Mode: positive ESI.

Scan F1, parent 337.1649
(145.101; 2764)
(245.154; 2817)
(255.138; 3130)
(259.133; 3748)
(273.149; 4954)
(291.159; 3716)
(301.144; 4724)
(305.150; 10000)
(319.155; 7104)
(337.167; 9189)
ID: Precursor loses H2O to 319.155, 2 H2O to 301.144, CH2O2 to 291.159, CH2O2 + H2O to 273.149. Fragments with one fitting formula: 145.101 C11H13+. Formula: undetermined. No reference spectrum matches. RT 6.3 min.

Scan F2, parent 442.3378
(115.076; 1289) = C6H11O2+
(117.055; 662) = C5H9O3+
(117.091; 10000) = C6H13O2+
(175.133; 4189) = C9H19O3+
(233.175; 1606) = C12H25O4+
(251.185; 479) = C12H27O5+
(393.151; 482)
(407.162; 579)
(407.218; 486)
(425.311; 1409) = C21H45O8+ (NH3 lost)
ID: [M+NH4]+ of C21H44O8; best candidate, uncertain: PPG (7), CC(O)COC(C)COC(C)COC(C)COC(C)COC(C)COC(C)CO. (p = 0.64). RT 7.0 min.
Ranked candidates for C21H44O8 [M+NH4]+: PPG (7), CC(O)COC(C)COC(C)COC(C)COC(C)COC(C)COC(C)CO: 0.64 | CC(O)COCC(C)OCC(C)OCC(C)OCC(C)OCC(C)OCC(C)O: 0.04 | other: 0.32

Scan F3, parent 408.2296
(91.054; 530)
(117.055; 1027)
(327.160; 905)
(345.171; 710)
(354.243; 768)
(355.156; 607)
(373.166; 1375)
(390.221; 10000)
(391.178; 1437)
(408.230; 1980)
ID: Best ion formula, uncertain: C23H35ClNO3+. A better scan would help confirm this. RT 6.3 min.

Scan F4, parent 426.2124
(285.149; 1343) = C18H21O3+
(327.159; 1609) = C20H23O4+ (CH9NO4 lost)
(331.154; 1587) = C19H23O5+ (C2H9NO3 lost)
(345.170; 2450) = C20H25O5+ (CH7NO3 lost)
(363.182; 1464)
(373.165; 2722) = C21H25O6+ (2 H2O + NH3 lost)
(377.160; 1450) = C20H25O7+ (CH7NO lost)
(391.175; 4719) = C21H27O7+ (H2O + NH3 lost)
(408.231; 10000)
(409.189; 2435)
ID: Ion C21H32NO8+, likely [M+NH4]+ of C21H28O8; structure open. (p = 0.96). RT 6.5 min.

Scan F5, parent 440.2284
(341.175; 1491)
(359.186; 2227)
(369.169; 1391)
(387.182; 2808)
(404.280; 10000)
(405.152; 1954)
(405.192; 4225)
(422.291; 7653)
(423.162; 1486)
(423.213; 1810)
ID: Ion C22H34NO8+, likely [M+NH4]+ of C22H30O8; structure open. RT 6.6 min.

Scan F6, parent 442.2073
(343.154; 3611) = C20H23O5+ (CH9NO4 lost)
(347.149; 4473) = C19H23O6+ (C2H9NO3 lost)
(361.165; 7061) = C20H25O6+ (CH7NO3 lost)
(375.144; 4827) = C20H23O7+ (CH9NO2 lost)
(379.176; 4368) = C20H27O7+ (CH5NO2 lost)
(389.160; 5527) = C21H25O7+ (2 H2O + NH3 lost)
(389.198; 4141)
(393.155; 4026) = C20H25O8+ (CH7NO lost)
(407.167; 10000)
(425.180; 5347) = C21H29O9+ (NH3 lost)
ID: Ion C21H32NO9+, likely [M+NH4]+ of C21H28O9; structure open. (p = 0.98). RT 6.3 min.

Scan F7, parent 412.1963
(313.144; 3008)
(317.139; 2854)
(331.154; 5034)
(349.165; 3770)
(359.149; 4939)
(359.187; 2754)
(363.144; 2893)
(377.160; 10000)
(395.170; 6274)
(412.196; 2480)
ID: Precursor loses NH3 to 395.170, H2O + NH3 to 377.160. Formula candidates: C20H30NO8+ 0.64. The first would be C20H26O8 as [M+NH4]+. Under C20H30NO8+: main product ions: 395.170 C20H27O8+, 377.160 C20H25O7+, 363.144 C19H23O7+, 359.149 C20H23O6+, 349.165 C19H25O6+, 331.154 C19H23O5+, 317.139 C18H21O5+, 313.144 C19H21O4+. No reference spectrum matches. RT 6.3 min.

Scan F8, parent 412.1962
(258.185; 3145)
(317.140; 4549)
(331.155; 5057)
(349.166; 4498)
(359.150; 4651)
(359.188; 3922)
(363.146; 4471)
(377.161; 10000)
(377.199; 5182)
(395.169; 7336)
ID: Ion formula C20H30NO8+; adduct and structure open. RT 6.7 min.

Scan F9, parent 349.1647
(243.138; 3398) = C16H19O2+
(257.128; 8154)
(285.123; 10000)
(285.150; 3586)
(303.160; 5215) = C18H23O4+ (CH2O2 lost)
(313.144; 3572) = C19H21O4+ (2 H2O lost)
(317.148; 5229)
(331.154; 6812) = C19H23O5+ (H2O lost)
(331.191; 4690)
(349.165; 9575) = C19H25O6+ precursor
ID: Ion C19H25O6+, likely [M+H]+ of C19H24O6; structure open. (p = 0.80). RT 7.0 min.

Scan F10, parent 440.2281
(341.175; 1471) = C21H25O4+ (CH9NO4 lost)
(345.170; 1323) = C20H25O5+ (C2H9NO3 lost)
(359.186; 2218) = C21H27O5+ (CH7NO3 lost)
(377.201; 1421)
(387.182; 2544) = C22H27O6+ (2 H2O + NH3 lost)
(405.152; 1477)
(405.192; 3713) = C22H29O7+ (H2O + NH3 lost)
(408.231; 10000)
(423.153; 1293)
(423.203; 1550) = C22H31O8+ (NH3 lost)
ID: Ion C22H34NO8+, likely [M+NH4]+ of C22H30O8; structure open. (p = 0.97). RT 6.9 min.

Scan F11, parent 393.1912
(95.086; 3538) = C7H11+
(149.024; 7681) = C8H5O3+
(150.027; 6968)
(297.149; 3323) = C19H21O3+ (C2H8O4 lost)
(311.165; 3994) = C20H23O3+ (CH6O4 lost)
(315.159; 3418) = C19H23O4+ (C2H6O3 lost)
(329.175; 5127) = C20H25O4+ (CH2O2 + H2O lost)
(357.170; 5073) = C21H25O5+ (2 H2O lost)
(375.182; 6807) = C21H27O6+ (H2O lost)
(393.191; 10000) = C21H29O7+ precursor
ID: Ion C21H29O7+, likely [M+H]+ of C21H28O7; structure open. (p = 0.84). RT 6.7 min.

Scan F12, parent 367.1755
(109.065; 2347) = C7H9O+
(117.091; 10000) = C6H13O2+
(175.133; 2277) = C9H19O3+
(243.138; 2136) = C16H19O2+
(285.149; 2389) = C18H21O3+ (CH6O4 lost)
(303.160; 3374) = C18H23O4+ (CH2O2 + H2O lost)
(331.154; 3135) = C19H23O5+ (2 H2O lost)
(332.188; 5054)
(349.165; 3450) = C19H25O6+ (H2O lost)
(367.176; 2942) = C19H27O7+ precursor
ID: Ion C19H27O7+, likely [M+H]+ of C19H26O7; structure open. (p = 0.89). RT 6.3 min.

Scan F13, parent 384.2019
(115.075; 575) = C6H11O2+
(117.055; 485) = C5H9O3+
(117.091; 10000) = C6H13O2+
(175.133; 3726) = C9H19O3+
(233.175; 968) = C12H25O4+
(303.160; 752) = C18H23O4+ (CH7NO3 lost)
(331.154; 814) = C19H23O5+ (2 H2O + NH3 lost)
(349.165; 1396) = C19H25O6+ (H2O + NH3 lost)
(367.176; 864) = C19H27O7+ (NH3 lost)
(367.269; 2537)
ID: Ion C19H30NO7+, likely [M+NH4]+ of C19H26O7; structure open. (p = 0.89). RT 6.2 min.

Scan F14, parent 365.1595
(135.081; 4958) = C9H11O+
(255.138; 4353) = C17H19O2+
(287.128; 4514) = C17H19O4+ (C2H6O3 lost)
(301.144; 5962) = C18H21O4+ (CH2O2 + H2O lost)
(301.180; 4951)
(319.154; 5801) = C18H23O5+ (CH2O2 lost)
(329.175; 6680)
(347.149; 7261) = C19H23O6+ (H2O lost)
(347.186; 7197)
(365.159; 10000) = C19H25O7+ precursor
ID: Ion C19H25O7+, likely [M+H]+ of C19H24O7; structure open. (p = 0.88). RT 6.4 min.

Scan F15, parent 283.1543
(107.086; 7085) = C8H11+
(113.060; 5352) = C6H9O2+
(177.091; 4802) = C11H13O2+
(181.086; 8125) = C10H13O3+
(205.086; 4854) = C12H13O3+ (C3H10O2 lost)
(205.123; 8730) = C13H17O2+ (C2H6O3 lost)
(219.138; 6401) = C14H19O2+ (CH2O2 + H2O lost)
(223.132; 10000) = C13H19O3+ (C2H4O2 lost)
(247.133; 6611) = C15H19O3+ (2 H2O lost)
(265.144; 10000) = C15H21O4+ (H2O lost)
ID: Ion C15H23O5+, likely [M+H]+ of C15H22O5; structure open. (p = 0.90). RT 6.8 min.

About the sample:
Source given for the study: environmental samples
Acquired on: Q Exactive
Material: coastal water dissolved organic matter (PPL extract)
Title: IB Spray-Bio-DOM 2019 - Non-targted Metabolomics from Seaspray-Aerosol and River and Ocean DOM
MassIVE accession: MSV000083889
